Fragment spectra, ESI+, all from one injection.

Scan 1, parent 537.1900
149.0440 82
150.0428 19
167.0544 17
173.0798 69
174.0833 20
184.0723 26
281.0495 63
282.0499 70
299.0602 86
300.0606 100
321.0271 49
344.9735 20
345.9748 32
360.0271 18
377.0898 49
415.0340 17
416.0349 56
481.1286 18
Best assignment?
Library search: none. No confident formula. Precursor loses C4H8 to 481.1286. It comes off at 18.9 min.

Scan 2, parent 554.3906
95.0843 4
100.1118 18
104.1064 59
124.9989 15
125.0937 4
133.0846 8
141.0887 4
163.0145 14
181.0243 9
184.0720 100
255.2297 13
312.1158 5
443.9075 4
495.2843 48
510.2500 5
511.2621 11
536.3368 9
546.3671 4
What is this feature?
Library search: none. No confident formula. Small ions: 104.1064 C5H14NO+, 100.1118 C6H14N+. Often a marker: 104.1064 (choline); isomers are possible. It comes off at 17.3 min.

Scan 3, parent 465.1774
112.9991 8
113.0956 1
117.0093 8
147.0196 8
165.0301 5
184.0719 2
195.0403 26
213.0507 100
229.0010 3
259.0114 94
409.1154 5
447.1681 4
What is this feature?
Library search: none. Tentative formulas, best first: C20H35O8P2+ 0.61. The first would be C20H34O8P2 as [M+H]+. If C20H35O8P2+: assigned ions: 447.1681 C20H33O7P2+, 409.1154 C16H27O8P2+, 259.0114 C6H13O7P2+, 195.0403 C6H12O5P+, 165.0301 C5H10O4P+, 147.0196 C5H8O3P+, 112.9991 CH6O4P+. It comes off at 17.4 min.

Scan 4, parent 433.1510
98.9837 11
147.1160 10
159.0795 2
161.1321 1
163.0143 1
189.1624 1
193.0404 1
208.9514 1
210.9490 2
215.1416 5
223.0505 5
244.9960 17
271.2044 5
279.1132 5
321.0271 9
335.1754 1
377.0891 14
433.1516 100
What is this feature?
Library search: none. Tentative formulas, best first: C24H27NaO4P+ 0.13. Precursor loses C4H8 to 377.0891. Small ions: 161.1321 C12H17+, 147.1160 C11H15+. It comes off at 20.2 min.

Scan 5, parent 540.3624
104.1065 75 C5H14NO+
124.9991 2
184.0722 100 C5H15NO4P+
258.1085 4 C8H21NO6P+
357.2985 2
522.3517 11 C26H53NO7P+ (H2O lost)
540.3630 33 C26H55NO8P+ (precursor)
What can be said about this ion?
C26H55NO8P+; most likely C26H54NO8P as [M+H]+. No structure assigned. It comes off at 17.3 min.

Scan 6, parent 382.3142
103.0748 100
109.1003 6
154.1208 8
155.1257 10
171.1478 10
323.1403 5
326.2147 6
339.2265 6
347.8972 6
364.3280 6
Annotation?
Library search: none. No confident formula. Small ions: 109.1003 C8H13+, 103.0748 C5H11O2+. It comes off at 16.8 min.

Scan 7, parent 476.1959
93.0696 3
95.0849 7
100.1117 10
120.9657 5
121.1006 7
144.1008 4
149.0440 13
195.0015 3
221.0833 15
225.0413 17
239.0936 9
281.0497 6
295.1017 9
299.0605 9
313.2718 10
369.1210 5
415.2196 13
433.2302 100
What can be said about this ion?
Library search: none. No confident formula. Small ions: 121.1006 C9H13+, 100.1117 C6H14N+, 95.0849 C7H11+. It comes off at 17.9 min.

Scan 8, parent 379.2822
119.0850 9 C9H11+
121.1006 16 C9H13+
133.1006 9 C10H13+
135.1161 7 C10H15+
161.1314 7 C12H17+
171.1159 8 C13H15+
175.1472 14 C13H19+
177.1627 9 C13H21+
185.1316 8 C14H17+ (C9H22O4 lost)
189.1625 20 C14H21+ (C9H18O4 lost)
191.1781 8 C14H23+ (C9H16O4 lost)
203.1782 31 C15H23+ (C8H16O4 lost)
245.2248 17 C18H29+ (C5H10O4 lost)
259.2406 18 C19H31+ (C4H8O4 lost)
269.2249 47 C20H29+ (C3H10O4 lost)
287.2354 100 C20H31O+ (C3H8O3 lost)
305.2458 21 C20H33O2+ (C3H6O2 lost)
379.2826 71 C23H39O4+ (precursor)
What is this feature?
C23H39O4+; most likely C23H38O4 as [M+H]+. No structure assigned. It comes off at 18.5 min.

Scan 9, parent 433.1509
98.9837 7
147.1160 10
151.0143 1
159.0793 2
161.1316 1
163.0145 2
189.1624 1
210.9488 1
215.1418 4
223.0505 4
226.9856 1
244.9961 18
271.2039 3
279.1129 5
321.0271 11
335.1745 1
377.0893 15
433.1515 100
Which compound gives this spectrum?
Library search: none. Tentative formulas, best first: C24H27NaO4P+ 0.14. Precursor loses C4H8 to 377.0893. Small ions: 161.1316 C12H17+, 147.1160 C11H15+. It comes off at 17.5 min.

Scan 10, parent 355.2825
95.0852 17 C7H11+
97.1006 9 C7H13+
103.0749 67 C5H11O2+
104.0782 23
107.0849 7 C8H11+
109.1006 16 C8H13+
121.1003 9 C9H13+
123.1163 11 C9H15+
135.1161 8 C10H15+
147.1158 8 C11H15+
149.1312 8 C11H17+
163.1472 8 C12H19+ (C9H20O4 lost)
245.2248 17 C18H29+ (C3H10O4 lost)
263.2356 25 C18H31O+ (C3H8O3 lost)
266.9975 20
285.0079 100
337.2715 16 C21H37O3+ (H2O lost)
355.2809 19 C21H39O4+ (precursor)
What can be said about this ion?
Ion formula probably C21H39O4+. It comes off at 18.7 min.

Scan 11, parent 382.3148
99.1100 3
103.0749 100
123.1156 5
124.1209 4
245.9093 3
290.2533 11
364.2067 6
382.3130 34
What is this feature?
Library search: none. No confident formula. Small ions: 123.1156 C9H15+, 103.0749 C5H11O2+. It comes off at 21.0 min.

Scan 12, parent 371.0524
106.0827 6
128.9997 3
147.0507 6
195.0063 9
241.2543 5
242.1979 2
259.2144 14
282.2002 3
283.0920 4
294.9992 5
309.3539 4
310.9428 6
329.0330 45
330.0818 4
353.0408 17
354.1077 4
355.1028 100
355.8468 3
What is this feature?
Likely metal adduct ion. A better scan would help confirm this. It comes off at 18.0 min.

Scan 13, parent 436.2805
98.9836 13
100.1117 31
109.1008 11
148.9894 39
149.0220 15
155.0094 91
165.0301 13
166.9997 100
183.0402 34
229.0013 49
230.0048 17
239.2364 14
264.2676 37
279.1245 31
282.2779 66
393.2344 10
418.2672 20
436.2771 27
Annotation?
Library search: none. No confident formula. Small ions: 109.1008 C8H13+, 100.1117 C6H14N+. It comes off at 16.7 min.

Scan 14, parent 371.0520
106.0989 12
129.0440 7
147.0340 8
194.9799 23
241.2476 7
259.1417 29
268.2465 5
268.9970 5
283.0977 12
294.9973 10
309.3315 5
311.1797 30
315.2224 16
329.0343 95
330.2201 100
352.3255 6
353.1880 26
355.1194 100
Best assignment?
Likely metal adduct ion. A better scan would help confirm this. It comes off at 17.0 min.

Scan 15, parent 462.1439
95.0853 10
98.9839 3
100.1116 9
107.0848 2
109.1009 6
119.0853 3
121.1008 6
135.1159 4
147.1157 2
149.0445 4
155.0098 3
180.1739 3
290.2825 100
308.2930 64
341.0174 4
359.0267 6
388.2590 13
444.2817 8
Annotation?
Likely siloxane background ion. A better scan would help confirm this. It comes off at 15.8 min.

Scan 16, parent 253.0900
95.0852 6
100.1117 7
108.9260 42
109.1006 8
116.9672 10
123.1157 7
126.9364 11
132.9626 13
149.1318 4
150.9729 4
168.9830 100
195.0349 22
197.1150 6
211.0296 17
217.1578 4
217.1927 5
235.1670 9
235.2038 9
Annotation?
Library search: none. No confident formula. Small ions: 123.1157 C9H15+, 109.1006 C8H13+, 95.0852 C7H11+. It comes off at 20.9 min.

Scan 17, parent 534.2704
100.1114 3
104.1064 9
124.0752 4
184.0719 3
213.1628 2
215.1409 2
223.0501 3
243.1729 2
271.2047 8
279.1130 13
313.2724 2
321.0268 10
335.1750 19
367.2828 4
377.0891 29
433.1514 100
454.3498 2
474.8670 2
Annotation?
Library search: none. Tentative formulas, best first: C25H44NO9S+ 0.11. Small ions: 104.1064 C5H14NO+. It comes off at 17.5 min.

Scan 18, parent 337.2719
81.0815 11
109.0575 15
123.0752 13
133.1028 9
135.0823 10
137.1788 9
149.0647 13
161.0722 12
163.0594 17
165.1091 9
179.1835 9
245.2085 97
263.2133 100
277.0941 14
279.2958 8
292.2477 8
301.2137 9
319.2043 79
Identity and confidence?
Ion formula probably C21H37O3+. Much of the strong signal is not assigned to this ion. It comes off at 18.8 min.

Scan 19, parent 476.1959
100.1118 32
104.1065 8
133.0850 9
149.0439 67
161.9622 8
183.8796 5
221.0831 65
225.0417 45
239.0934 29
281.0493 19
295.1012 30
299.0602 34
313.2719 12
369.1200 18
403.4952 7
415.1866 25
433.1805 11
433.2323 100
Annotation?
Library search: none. No confident formula. Small ions: 104.1065 C5H14NO+, 100.1118 C6H14N+. It comes off at 19.0 min.

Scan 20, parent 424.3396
95.0851 8 C7H11+
97.1006 4 C7H13+
109.1006 9 C8H13+
121.1006 3 C9H13+
123.1160 5 C9H15+
133.1003 2 C10H13+
135.1159 2 C10H15+
137.1317 3 C10H17+
144.1010 7 C7H14NO2+
147.1152 2
149.1315 2 C11H17+
161.1314 2 C12H17+
221.2242 2 C16H29+
245.2247 5 C18H29+ (C7H17NO4 lost)
252.2683 2 C17H34N+ (C8H12O4 lost)
263.2353 16 C18H31O+ (C7H15NO3 lost)
365.2665 39 C22H37O4+ (C3H9N lost)
424.3394 100 C25H46NO4+ (precursor)
What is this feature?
Ion formula probably C25H46NO4+. Class: Fatty Acyls. It comes off at 17.0 min.

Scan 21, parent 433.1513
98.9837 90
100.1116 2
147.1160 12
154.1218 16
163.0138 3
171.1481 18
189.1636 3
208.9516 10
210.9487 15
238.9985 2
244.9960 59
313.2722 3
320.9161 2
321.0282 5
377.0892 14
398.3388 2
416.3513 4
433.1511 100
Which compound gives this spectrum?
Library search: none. No confident formula. Precursor loses C4H8 to 377.0892. Small ions: 147.1160 C11H15+. It comes off at 19.2 min.

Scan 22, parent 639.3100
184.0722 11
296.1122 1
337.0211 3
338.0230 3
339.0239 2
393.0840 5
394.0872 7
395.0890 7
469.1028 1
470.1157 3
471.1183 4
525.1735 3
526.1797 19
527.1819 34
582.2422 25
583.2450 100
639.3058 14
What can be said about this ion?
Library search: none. No confident formula. It comes off at 19.5 min.

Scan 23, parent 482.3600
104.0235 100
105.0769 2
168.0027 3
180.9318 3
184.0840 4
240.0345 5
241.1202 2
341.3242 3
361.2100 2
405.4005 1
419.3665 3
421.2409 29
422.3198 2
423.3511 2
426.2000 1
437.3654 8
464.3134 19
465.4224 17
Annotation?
The ion is C24H53NO6P+. A better scan would help confirm this. It comes off at 18.4 min.

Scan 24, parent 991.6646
478.3649 16
496.3436 100
497.0703 4
510.3983 8
599.4695 38 C30H68N2O7P+
932.7339 1
What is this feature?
The ion is C48H101N2O14P2+. A better scan would help confirm this. It comes off at 16.3 min.

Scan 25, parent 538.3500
104.1064 16 C5H14NO+
149.0439 4 C5H9O5+
184.0721 100 C5H15NO4P+
281.0497 3
282.0502 1
283.0468 4
299.0599 5
300.0601 2
301.0572 5
355.2806 1
361.0234 1
397.2923 6 C23H41O5+ (C3H12NO3P lost)
417.0322 5
478.8628 2
520.3362 4 C26H51NO7P+ (H2O lost)
538.3465 13 C26H53NO8P+ (precursor)
What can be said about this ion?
Probably LPC 18:1;O, C26H52NO8P, as [M+H]+. It comes off at 17.2 min.

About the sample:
Organism: Mus musculus
Mass spectrometer: LTQ Orbitrap Velos
This injection: time: 7 days; method: lipidomics LC-MS/MS positive mode, LTQ Orbitrap Velos; material: lung
Data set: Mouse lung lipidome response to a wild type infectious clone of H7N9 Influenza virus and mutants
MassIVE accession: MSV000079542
